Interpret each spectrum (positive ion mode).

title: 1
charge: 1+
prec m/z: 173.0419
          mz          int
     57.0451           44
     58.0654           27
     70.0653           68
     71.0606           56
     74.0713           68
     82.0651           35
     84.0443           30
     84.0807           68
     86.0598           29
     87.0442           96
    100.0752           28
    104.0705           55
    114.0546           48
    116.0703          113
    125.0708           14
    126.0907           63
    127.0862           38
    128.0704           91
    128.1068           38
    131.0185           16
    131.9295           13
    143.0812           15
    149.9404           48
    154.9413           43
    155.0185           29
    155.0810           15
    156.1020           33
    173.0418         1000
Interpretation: Fragments with one fitting formula: 87.0442 C4H7O2+, 57.0451 C2H5N2+. No formula scored well. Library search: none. Eluted at 0.3 min.

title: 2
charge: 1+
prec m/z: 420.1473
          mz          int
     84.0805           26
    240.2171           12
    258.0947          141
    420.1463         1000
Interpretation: Ion C15H27NNaO11+, likely [M+Na]+ of C15H27NO11; structure open. This scan alone may not settle the call. Eluted at 0.4 min.
Annotated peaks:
84.0805 C5H10N+
258.0947 C9H17NNaO6+
420.1463 precursor

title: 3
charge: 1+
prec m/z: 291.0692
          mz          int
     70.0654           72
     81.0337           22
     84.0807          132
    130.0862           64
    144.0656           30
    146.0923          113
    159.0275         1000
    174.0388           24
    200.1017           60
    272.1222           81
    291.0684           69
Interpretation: [M+Na]+ of C10H12N4O5, probably Inosine, O=c1nc[nH]c2c1ncn2C1OC(CO)C(O)C1O. Likely class: Purine nucleosides. Eluted at 0.4 min.
Chance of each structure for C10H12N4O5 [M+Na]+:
0.77 Inosine, O=c1nc[nH]c2c1ncn2C1OC(CO)C(O)C1O
0.23 none of these
Annotated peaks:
70.0654 C4H8N+
84.0807 C5H10N+
159.0275 C5H4N4NaO+
291.0684 precursor

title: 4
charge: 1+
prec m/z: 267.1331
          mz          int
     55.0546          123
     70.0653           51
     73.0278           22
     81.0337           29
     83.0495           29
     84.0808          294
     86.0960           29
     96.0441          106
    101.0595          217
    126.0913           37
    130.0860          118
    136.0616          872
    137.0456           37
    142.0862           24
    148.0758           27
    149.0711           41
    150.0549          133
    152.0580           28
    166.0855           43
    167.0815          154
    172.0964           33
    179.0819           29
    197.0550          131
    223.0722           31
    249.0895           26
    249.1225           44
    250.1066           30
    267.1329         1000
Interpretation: Tentative composition C13H19N2O4+. Another ion of the same compound would help confirm this. Eluted at 0.4 min.
Annotated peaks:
55.0546 C4H7+
70.0653 C4H8N+
84.0808 C5H10N+
96.0441 C5H6NO+
101.0595 C5H9O2+
126.0913 C7H12NO+
130.0860 C6H12NO2+
149.0711 C8H9N2O+
150.0549 C8H8NO2+
166.0855 C9H12NO2+
167.0815 C8H11N2O2+
197.0550 C8H9N2O4+ (loss of C5H10)
249.1225 C13H17N2O3+ (loss of H2O)
267.1329 precursor

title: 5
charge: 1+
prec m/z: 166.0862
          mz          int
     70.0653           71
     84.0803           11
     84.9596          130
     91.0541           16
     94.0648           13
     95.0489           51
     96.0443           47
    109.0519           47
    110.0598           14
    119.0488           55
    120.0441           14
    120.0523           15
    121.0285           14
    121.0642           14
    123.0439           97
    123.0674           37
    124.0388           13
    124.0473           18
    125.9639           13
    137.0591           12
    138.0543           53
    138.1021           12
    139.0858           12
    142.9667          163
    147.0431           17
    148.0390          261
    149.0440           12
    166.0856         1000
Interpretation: Ion C9H12NO2+, likely [M+H]+ of C9H11NO2; structure open. Eluted at 0.4 min.

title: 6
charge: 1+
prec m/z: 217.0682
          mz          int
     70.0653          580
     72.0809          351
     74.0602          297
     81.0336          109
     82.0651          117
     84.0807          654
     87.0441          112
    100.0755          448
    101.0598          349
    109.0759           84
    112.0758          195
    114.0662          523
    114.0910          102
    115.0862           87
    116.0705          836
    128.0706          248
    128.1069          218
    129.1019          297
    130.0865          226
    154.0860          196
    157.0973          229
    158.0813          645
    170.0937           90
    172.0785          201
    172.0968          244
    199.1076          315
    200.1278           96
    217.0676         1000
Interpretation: Fragments with one fitting formula: 114.0662 C4H8N3O+, 112.0758 C6H10NO+, 109.0759 C6H9N2+, 101.0598 C5H9O2+, 87.0441 C4H7O2+, 82.0651 C5H8N+, 81.0336 C5H5O+, 74.0602 C3H8NO+, 70.0653 C4H8N+. Often a marker: 70.0653 (proline immonium); isomers are possible. No formula scored well. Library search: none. Eluted at 0.3 min.

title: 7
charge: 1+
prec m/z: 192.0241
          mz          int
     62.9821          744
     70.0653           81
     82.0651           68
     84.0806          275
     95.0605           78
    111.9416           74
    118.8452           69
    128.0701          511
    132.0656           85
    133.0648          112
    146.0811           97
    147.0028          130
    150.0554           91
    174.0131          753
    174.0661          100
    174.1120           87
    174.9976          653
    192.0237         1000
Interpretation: Neutral losses: NH3 to 174.9976, H2O to 174.0131, CH3NO to 147.0028, C5H7NO3 to 62.9821. No formula scored well. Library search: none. Eluted at 0.3 min.

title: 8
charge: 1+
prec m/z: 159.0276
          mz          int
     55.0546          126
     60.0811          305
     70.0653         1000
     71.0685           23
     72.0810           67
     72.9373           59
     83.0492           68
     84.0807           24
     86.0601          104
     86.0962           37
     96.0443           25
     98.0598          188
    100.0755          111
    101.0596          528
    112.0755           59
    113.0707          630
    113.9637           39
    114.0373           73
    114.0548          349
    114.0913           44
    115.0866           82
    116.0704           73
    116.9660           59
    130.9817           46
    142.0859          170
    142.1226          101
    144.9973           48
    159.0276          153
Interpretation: Tentative composition C5H4N4NaO+. Possibly formed in the source. Much of the strong signal is not assigned to this ion. Eluted at 0.4 min.

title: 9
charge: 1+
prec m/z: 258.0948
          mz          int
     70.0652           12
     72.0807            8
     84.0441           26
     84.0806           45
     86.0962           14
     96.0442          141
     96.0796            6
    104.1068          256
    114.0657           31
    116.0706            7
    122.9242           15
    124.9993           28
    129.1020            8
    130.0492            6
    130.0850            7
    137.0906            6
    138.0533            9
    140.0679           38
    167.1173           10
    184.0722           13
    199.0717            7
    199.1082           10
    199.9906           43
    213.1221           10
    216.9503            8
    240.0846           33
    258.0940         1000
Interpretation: Neutral losses: H2O to 240.0846. Fragments with one fitting formula: 114.0657 C4H8N3O+, 104.1068 C5H14NO+, 96.0442 C5H6NO+, 86.0962 C5H12N+, 84.0806 C5H10N+, 84.0441 C4H6NO+. Often a marker: 104.1068 (choline), 84.0806 (lysine or pipecolate immonium); isomers are possible. Formula candidates: C9H17NNaO6+ (score 0.41, explains 67%); C15H16NOS+ (score 0.10, explains 53%). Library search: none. Eluted at 0.3 min.

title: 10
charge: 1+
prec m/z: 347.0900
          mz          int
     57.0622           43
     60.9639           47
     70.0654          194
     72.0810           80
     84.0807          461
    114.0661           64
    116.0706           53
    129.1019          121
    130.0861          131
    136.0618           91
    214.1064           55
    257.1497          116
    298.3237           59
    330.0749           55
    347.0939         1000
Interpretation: Fragments with one fitting formula: 136.0618 C5H6N5+, 130.0861 C6H12NO2+, 129.1019 C6H13N2O+, 116.0706 C5H10NO2+, 114.0661 C4H8N3O+, 84.0807 C5H10N+, 72.0810 C4H10N+, 70.0654 C4H8N+. Often a marker: 136.0618 (protonated adenine), 84.0807 (lysine or pipecolate immonium), 70.0654 (proline immonium); isomers are possible. Formula candidates: C16H16ClN4O3+ (score 0.21, explains 65%); C13H19N2O7S+ (score 0.16, explains 59%). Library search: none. Eluted at 0.3 min.

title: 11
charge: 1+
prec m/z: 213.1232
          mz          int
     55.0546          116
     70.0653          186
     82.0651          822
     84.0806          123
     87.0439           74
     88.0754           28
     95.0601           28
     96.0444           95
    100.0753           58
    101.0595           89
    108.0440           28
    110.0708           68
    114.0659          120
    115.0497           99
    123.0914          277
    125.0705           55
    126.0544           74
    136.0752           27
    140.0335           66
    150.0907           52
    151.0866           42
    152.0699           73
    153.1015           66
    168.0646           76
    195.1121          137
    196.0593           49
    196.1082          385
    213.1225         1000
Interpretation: Tentative composition C10H17N2O3+. Eluted at 0.3 min.
Annotated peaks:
55.0546 C4H7+
70.0653 C4H8N+
82.0651 C5H8N+
84.0806 C5H10N+
87.0439 C4H7O2+
96.0444 C5H6NO+
100.0753 C5H10NO+
101.0595 C5H9O2+
115.0497 C4H7N2O2+ (loss of C6H10O)
123.0914 C7H11N2+ (loss of C3H6O3)
125.0705 C6H9N2O+ (loss of C4H8O2)
126.0544 C6H8NO2+ (loss of C4H9NO)
140.0335 C6H6NO3+ (loss of C4H11N)
150.0907 C9H12NO+ (loss of CH5NO2)
151.0866 C8H11N2O+ (loss of C2H6O2)
152.0699 C8H10NO2+ (loss of C2H7NO)
153.1015 C8H13N2O+ (loss of C2H4O2)
168.0646 C8H10NO3+ (loss of C2H7N)
195.1121 C10H15N2O2+ (loss of H2O)
213.1225 precursor

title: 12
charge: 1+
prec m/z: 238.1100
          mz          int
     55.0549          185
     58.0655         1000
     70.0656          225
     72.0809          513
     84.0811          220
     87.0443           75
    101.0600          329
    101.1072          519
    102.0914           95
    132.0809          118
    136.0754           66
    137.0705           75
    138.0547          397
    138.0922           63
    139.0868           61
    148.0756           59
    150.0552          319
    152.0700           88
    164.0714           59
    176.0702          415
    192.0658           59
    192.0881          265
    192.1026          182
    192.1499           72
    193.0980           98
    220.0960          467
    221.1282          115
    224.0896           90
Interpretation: Fragments with one fitting formula: 132.0809 C9H10N+, 102.0914 C5H12NO+, 101.0600 C5H9O2+, 87.0443 C4H7O2+, 84.0811 C5H10N+, 72.0809 C4H10N+, 58.0655 C3H8N+. Often a marker: 84.0811 (lysine or pipecolate immonium); isomers are possible. No formula scored well. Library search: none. Eluted at 0.4 min.

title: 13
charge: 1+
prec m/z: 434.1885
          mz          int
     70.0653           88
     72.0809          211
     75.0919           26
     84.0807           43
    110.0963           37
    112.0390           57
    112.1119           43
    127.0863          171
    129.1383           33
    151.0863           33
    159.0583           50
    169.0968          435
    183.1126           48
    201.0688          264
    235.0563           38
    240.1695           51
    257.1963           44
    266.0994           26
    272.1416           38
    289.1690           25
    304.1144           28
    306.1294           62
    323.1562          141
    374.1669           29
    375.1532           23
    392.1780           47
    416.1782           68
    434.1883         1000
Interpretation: Ion C17H32N5O4S2+, likely [M+H]+ of C17H31N5O4S2; structure open. Likely class: Carboxylic acids and derivatives. Eluted at 0.4 min.
Annotated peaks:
70.0653 C4H8N+
72.0809 C4H10N+
75.0919 C3H11N2+
84.0807 C5H10N+
110.0963 C7H12N+
112.0390 C5H6NO2+
112.1119 C7H14N+
127.0863 C6H11N2O+
129.1383 C7H17N2+
151.0863 C8H11N2O+
159.0583 C6H11N2OS+
169.0968 C8H13N2O2+
183.1126 C9H15N2O2+
235.0563 C8H15N2O2S2+
240.1695 C12H22N3O2+
257.1963 C12H25N4O2+
266.0994 C9H20N3O2S2+
272.1416 C12H22N3O2S+
289.1690 C12H25N4O2S+
304.1144 C12H22N3O2S2+
306.1294 C12H24N3O2S2+
323.1562 C12H27N4O2S2+
374.1669 C15H28N5O2S2+ (loss of C2H4O2)
392.1780 C15H30N5O3S2+ (loss of C2H2O)
416.1782 C17H30N5O3S2+ (loss of H2O)
434.1883 precursor

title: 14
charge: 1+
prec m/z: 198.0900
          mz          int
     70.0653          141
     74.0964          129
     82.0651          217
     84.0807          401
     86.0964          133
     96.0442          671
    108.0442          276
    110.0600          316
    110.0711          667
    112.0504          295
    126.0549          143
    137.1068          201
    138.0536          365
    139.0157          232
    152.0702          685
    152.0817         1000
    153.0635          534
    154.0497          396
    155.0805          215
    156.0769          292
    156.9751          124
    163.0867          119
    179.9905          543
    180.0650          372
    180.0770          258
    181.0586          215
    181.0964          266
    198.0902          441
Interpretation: Neutral losses: C3H9N to 139.0157. Fragments with one fitting formula: 137.1068 C8H13N2+, 110.0600 C6H8NO+, 108.0442 C6H6NO+, 96.0442 C5H6NO+, 86.0964 C5H12N+, 84.0807 C5H10N+, 82.0651 C5H8N+, 74.0964 C4H12N+, 70.0653 C4H8N+. Often a marker: 84.0807 (lysine or pipecolate immonium); isomers are possible. No formula scored well. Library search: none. Eluted at 0.3 min.

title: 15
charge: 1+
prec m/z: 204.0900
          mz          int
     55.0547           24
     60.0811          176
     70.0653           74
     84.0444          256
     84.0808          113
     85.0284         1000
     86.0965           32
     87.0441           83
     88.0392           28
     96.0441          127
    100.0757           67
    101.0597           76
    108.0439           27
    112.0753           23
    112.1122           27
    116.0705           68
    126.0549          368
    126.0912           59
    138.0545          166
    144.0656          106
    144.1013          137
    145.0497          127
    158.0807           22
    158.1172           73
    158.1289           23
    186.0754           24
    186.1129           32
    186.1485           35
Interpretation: Fragments with one fitting formula: 138.0545 C7H8NO2+, 126.0912 C7H12NO+, 100.0757 C5H10NO+, 96.0441 C5H6NO+, 84.0808 C5H10N+, 84.0444 C4H6NO+, 70.0653 C4H8N+, 60.0811 C3H10N+. Often a marker: 84.0444 (glutamate or glutamine fragment); isomers are possible. No formula scored well. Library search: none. Eluted at 0.4 min.

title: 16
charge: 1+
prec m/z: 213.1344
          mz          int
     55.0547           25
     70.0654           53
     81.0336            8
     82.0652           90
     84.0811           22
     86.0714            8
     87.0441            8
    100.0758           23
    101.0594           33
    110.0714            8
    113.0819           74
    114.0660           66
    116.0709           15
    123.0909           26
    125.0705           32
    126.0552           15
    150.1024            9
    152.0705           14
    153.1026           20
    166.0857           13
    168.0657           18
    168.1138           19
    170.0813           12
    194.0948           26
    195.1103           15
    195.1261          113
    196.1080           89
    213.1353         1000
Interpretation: Ion formula C9H17N4O2+; adduct and structure open. Eluted at 0.4 min.
Annotated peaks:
55.0547 C4H7+
70.0654 C4H8N+
81.0336 C5H5O+
82.0652 C5H8N+
84.0811 C5H10N+
86.0714 C3H8N3+
87.0441 C4H7O2+
100.0758 C5H10NO+
101.0594 C5H9O2+
110.0714 C5H8N3+
113.0819 C4H9N4+
114.0660 C4H8N3O+ (loss of C5H9NO)
123.0909 C7H11N2+ (loss of C2H6N2O2)
125.0705 C6H9N2O+ (loss of C3H8N2O)
126.0552 C6H8NO2+ (loss of C3H9N3)
150.1024 C8H12N3+ (loss of CH5NO2)
152.0705 C8H10NO2+ (loss of CH7N3)
153.1026 C8H13N2O+ (loss of CH4N2O)
168.1138 C8H14N3O+ (loss of CH3NO)
196.1080 C9H14N3O2+ (loss of NH3)
213.1353 precursor

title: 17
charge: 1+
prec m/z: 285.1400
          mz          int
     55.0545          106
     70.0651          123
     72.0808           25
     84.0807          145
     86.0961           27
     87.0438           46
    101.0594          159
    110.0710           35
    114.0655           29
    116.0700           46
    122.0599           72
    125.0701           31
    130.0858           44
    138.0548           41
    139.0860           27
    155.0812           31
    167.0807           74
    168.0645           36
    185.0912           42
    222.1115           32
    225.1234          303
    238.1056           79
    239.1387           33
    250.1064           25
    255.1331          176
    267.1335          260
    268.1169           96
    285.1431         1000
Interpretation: Fragments with one fitting formula: 130.0858 C6H12NO2+, 116.0700 C5H10NO2+, 101.0594 C5H9O2+, 87.0438 C4H7O2+, 86.0961 C5H12N+, 84.0807 C5H10N+, 72.0808 C4H10N+, 70.0651 C4H8N+, 55.0545 C4H7+. Often a marker: 84.0807 (lysine or pipecolate immonium), 70.0651 (proline immonium); isomers are possible. No formula scored well. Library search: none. Eluted at 0.4 min.

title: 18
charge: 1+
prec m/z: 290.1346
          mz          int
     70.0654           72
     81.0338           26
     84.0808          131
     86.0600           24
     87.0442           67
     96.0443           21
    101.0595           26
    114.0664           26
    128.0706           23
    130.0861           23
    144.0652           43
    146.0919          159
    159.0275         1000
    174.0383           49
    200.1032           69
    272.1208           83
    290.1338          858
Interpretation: Tentative composition C11H20N3O6+. This scan alone may not settle the call. Eluted at 0.4 min.
Annotated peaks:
70.0654 C4H8N+
84.0808 C5H10N+
87.0442 C4H7O2+
144.0652 C6H10NO3+
146.0919 C5H12N3O2+
159.0275 C4H5N3O4+•
200.1032 C8H14N3O3+ (loss of C3H6O3)
290.1338 precursor

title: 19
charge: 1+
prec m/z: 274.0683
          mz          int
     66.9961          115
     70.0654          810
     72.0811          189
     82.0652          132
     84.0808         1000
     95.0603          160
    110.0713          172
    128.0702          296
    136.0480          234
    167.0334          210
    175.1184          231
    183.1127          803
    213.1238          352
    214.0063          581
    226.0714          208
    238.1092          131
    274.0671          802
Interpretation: Fragments with one fitting formula: 128.0702 C6H10NO2+, 110.0713 C5H8N3+, 95.0603 C5H7N2+, 84.0808 C5H10N+, 82.0652 C5H8N+, 72.0811 C4H10N+, 70.0654 C4H8N+. Often a marker: 110.0713 (histidine immonium), 84.0808 (lysine or pipecolate immonium), 70.0654 (proline immonium); isomers are possible. No formula scored well. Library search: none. Eluted at 0.3 min.

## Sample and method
Species: Rattus norvegicus
Acquired on: Q Exactive
Preparation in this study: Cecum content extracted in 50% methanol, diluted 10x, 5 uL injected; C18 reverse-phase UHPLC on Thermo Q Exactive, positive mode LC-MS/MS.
This injection: material: cecum; setting: site MI; method: C18 reverse phase, positive mode, Q Exactive; extract: 50% MeOH
Data set: CMI - SEED - Cecum Metabolomics
Keywords: rat, cecum, SEED, CMI
MassIVE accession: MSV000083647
